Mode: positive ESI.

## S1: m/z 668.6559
strong (>30%): 264.2690 [C18H34N+] 282.2798 [C18H36NO+] 283.2637 [C18H35O2+] 300.2902 [C18H38NO2+] 311.2950 [C20H39O2+] 650.6459 [C42H84NO3+ loss of H2O]
medium (5-30%): 265.2531 [C18H33O+] 318.3007 [C18H40NO3+] 368.3895 [C24H50NO+] 632.6357 [C42H82NO2+ loss of 2 H2O]
weak (<5%): 95.0854 109.1012 252.2691 [C17H34N+] 312.2984
Annotation: Probably Cer 42:0;O3, C42H85NO4, as [M+H]+. Retention time: 1492 s.

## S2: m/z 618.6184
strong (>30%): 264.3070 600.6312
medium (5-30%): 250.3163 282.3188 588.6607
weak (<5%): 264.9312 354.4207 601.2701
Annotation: Likely inorganic or metal-containing ion. Retention time: 1494 s.

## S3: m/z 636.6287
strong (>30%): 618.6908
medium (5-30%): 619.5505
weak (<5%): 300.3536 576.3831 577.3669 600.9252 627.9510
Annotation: Ion formula C41H82NO3+; adduct and structure open. This scan alone may not settle the call. Much of the strong signal is not assigned to this ion. Retention time: 1495 s.

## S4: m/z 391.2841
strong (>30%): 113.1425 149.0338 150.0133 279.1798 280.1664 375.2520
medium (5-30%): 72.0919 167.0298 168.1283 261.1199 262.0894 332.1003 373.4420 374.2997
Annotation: Tentative composition C24H39O4+. Much of the strong signal is not assigned to this ion. Retention time: 1499 s.

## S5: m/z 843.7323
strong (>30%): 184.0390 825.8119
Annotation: Tentative composition C49H100N2O6P+. This scan alone may not settle the call. Retention time: 1503 s.

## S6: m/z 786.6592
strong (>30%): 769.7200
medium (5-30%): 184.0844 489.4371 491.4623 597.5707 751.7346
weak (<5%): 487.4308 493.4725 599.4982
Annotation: Ion formula C49H88NO6+; adduct and structure open. This scan alone may not settle the call. Much of the strong signal is not assigned to this ion. Retention time: 1504 s.

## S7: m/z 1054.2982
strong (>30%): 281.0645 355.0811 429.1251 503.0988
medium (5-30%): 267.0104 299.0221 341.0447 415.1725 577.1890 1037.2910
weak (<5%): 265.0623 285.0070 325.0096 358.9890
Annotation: Likely siloxane background ion. This scan alone may not settle the call. Retention time: 1506 s.

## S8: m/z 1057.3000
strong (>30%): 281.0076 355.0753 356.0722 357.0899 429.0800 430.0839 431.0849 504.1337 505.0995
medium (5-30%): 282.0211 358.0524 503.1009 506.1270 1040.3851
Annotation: Likely siloxane background ion. This scan alone may not settle the call. Retention time: 1506 s.

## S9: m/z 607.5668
strong (>30%): 95.0854 [C7H11+] 109.1013 [C8H13+] 607.5666 [precursor]
medium (5-30%): 97.1011 [C7H13+] 111.1169 [C8H15+] 123.1170 [C9H15+] 137.1328 [C10H17+] 267.2687 [C18H35O+] 495.2670
weak (<5%): 125.1326 [C9H17+] 151.1483 [C11H19+] 165.1644 [C12H21+] 249.2583 [C18H33+] 439.2037
Annotation: Ion formula C39H75O4+; adduct and structure open. Class: Glycerolipids. Retention time: 1509 s.

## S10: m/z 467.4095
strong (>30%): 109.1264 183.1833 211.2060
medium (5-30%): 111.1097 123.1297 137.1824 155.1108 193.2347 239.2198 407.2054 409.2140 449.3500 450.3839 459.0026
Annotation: Tentative composition C29H55O4+. May be an in-source fragment. Retention time: 1514 s.

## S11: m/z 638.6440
strong (>30%): 283.2640 [C18H35O2+] 284.2956 [C18H38NO+] 311.2951 [C20H39O2+] 620.6354 [C41H82NO2+ loss of H2O]
medium (5-30%): 266.2850 [C18H36N+] 302.3061 [C18H40NO2+] 354.3741 [C23H48NO+] 602.6255 [C41H80NO+ loss of 2 H2O]
weak (<5%): 270.2795
Annotation: Probably Cer 41:0;O2, C41H83NO3, as [M+H]+. Retention time: 1515 s.

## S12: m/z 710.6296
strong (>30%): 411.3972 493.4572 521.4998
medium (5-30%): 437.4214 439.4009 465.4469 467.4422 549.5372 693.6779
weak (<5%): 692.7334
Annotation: Ion formula C43H84NO6+; adduct and structure open. This scan alone may not settle the call. Retention time: 1518 s.

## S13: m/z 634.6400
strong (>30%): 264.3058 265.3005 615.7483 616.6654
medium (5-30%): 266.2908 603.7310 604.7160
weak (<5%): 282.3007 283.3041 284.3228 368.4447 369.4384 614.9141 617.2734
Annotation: Tentative composition C42H82NO2+. The selected precursor is its M+2 isotope peak. Retention time: 1520 s.

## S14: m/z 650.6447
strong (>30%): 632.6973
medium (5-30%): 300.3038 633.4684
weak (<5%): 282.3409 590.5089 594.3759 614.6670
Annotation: Ion formula C42H84NO3+; adduct and structure open. This scan alone may not settle the call. Much of the strong signal is not assigned to this ion. Retention time: 1526 s.

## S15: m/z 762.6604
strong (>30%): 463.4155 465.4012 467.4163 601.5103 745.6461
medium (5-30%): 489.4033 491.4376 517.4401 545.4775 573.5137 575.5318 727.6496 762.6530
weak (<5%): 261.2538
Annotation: Ion formula C47H88NO6+; adduct and structure open. This scan alone may not settle the call. Retention time: 1533 s.

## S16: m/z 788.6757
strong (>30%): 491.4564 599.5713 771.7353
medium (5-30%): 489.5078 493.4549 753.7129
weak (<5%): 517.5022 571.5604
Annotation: Tentative composition C49H90NO6+. This scan alone may not settle the call. Much of the strong signal is not assigned to this ion. Retention time: 1534 s.

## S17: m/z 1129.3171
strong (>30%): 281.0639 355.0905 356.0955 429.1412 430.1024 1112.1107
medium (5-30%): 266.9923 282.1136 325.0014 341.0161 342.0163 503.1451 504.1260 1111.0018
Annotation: Likely siloxane background ion. This scan alone may not settle the call. Retention time: 1541 s.

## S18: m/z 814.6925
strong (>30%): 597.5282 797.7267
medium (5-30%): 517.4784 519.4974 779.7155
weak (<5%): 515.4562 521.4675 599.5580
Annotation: Tentative composition C51H92NO6+. This scan alone may not settle the call. Much of the strong signal is not assigned to this ion. Retention time: 1543 s.

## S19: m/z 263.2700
strong (>30%): 132.1384 [C7H18NO+]
weak (<5%): 104.9922 146.1545
Annotation: Tentative composition C14H35N2O2+. Retention time: 1548 s.

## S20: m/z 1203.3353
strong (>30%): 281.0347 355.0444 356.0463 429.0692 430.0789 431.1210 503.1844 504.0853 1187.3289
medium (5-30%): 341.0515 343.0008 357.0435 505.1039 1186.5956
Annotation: Likely siloxane background ion. This scan alone may not settle the call. Retention time: 1550 s.

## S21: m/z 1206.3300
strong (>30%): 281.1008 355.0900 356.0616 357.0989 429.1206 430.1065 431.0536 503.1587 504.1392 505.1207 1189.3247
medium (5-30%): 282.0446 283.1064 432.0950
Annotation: Likely siloxane background ion. This scan alone may not settle the call. Retention time: 1552 s.

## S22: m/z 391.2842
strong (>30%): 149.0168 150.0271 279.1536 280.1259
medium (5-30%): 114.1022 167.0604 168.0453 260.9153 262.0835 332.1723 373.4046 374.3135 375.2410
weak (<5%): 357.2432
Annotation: Ion formula C24H39O4+; adduct and structure open. This scan alone may not settle the call. Much of the strong signal is not assigned to this ion. Retention time: 1556 s.

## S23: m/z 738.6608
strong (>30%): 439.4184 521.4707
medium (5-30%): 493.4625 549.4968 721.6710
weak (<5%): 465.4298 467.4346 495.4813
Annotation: Ion formula C45H88NO6+; adduct and structure open. This scan alone may not settle the call. Much of the strong signal is not assigned to this ion. Retention time: 1558 s.

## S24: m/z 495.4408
strong (>30%): 95.0853 [C7H11+] 109.1012 [C8H13+] 495.4413 [precursor]
medium (5-30%): 97.1010 [C7H13+] 123.1169 [C9H15+] 137.1327 [C10H17+] 165.1640 [C12H21+] 183.1747 [C12H23O+] 211.2059 [C14H27O+] 239.2374 [C16H31O+] 383.1410 439.2034
weak (<5%): 111.1168 [C8H15+] 151.1485 [C11H19+]
Annotation: Tentative composition C31H59O4+. Retention time: 1559 s.

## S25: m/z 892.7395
strong (>30%): 597.4966 875.7363 [C57H97NO5+•]
medium (5-30%): 595.5312 [C37H71O5+] 857.7372
weak (<5%): 593.5698 599.4979 892.7410 [precursor]
Annotation: Tentative composition C57H98NO6+. This scan alone may not settle the call. Retention time: 1560 s.

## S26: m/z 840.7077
strong (>30%): 519.4637 [C30H63O6+] 823.7435
medium (5-30%): 521.4916 [C34H65O3+] 543.4852 545.4944 [C36H65O3+] 547.4875 [C39H63O+] 573.5436 [C35H73O5+] 595.5142 599.5423 [C40H71O3+] 601.5865 623.5601 [C39H75O5+] 805.7453
weak (<5%): 541.4844 [C33H65O5+] 597.4944
Annotation: Tentative composition C53H94NO6+. Class: Glycerolipids. Retention time: 1564 s.

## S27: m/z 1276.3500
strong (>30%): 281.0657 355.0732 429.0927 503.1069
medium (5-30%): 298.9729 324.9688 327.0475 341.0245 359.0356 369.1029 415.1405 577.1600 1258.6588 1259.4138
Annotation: Likely siloxane background ion. This scan alone may not settle the call. Retention time: 1569 s.

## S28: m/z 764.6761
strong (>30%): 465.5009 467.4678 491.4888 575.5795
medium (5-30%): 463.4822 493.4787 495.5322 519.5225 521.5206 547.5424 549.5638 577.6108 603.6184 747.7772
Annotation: Tentative composition C47H90NO6+. Retention time: 1573 s.

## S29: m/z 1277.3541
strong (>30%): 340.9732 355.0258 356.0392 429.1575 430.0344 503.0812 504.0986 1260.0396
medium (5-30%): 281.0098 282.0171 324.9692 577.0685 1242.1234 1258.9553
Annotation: Likely siloxane background ion. This scan alone may not settle the call. Retention time: 1580 s.

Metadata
Acquired on: LTQ Velos ETD
This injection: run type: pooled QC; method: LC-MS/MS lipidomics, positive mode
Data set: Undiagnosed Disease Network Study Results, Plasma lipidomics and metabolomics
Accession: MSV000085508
